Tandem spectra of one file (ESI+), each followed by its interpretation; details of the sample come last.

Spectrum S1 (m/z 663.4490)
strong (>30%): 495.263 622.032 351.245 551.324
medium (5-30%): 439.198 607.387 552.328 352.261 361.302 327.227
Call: Tentative composition C42H64O4P+. Observed at 1132 s.
Ranked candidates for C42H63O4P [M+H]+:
0.31 Tris(2,4-di-tert-butylphenyl)phosphate, CC(C)(C)c1ccc(OP(=O)(Oc2ccc(C(C)(C)C)cc2C(C)(C)C)Oc2ccc(C(C)(C)C)cc2C(C)(C)C)c(C(C)(C)C)c1
0.05 tris(2,6-ditert-butylphenyl) phosphate, CC(C)(C)c1cccc(C(C)(C)C)c1OP(=O)(Oc1c(C(C)(C)C)cccc1C(C)(C)C)Oc1c(C(C)(C)C)cccc1C(C)(C)C
0.64 not listed
Peak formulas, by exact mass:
495.263: C30H40O4P+
551.324: C34H48O4P+
607.387: C38H56O4P+ (loss of C4H8)

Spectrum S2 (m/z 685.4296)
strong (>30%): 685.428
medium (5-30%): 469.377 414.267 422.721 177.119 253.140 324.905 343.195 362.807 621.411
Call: Tentative composition C42H63NaO4P+. Another ion of the same compound would help confirm this. Observed at 906 s.

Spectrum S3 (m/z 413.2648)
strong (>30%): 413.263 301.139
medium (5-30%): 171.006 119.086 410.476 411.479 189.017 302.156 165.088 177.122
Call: Ion formula C24H38NaO4+; adduct and structure open. This scan alone may not settle the call. Observed at 1142 s.

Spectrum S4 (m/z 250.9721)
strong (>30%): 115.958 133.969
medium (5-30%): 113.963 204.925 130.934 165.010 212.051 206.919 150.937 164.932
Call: No confident formula. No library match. Observed at 1006 s.

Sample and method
Instrument: maXis
Sample: run type: blank
Dataset: Cave Bacteria Metabolic Profiling
Accession: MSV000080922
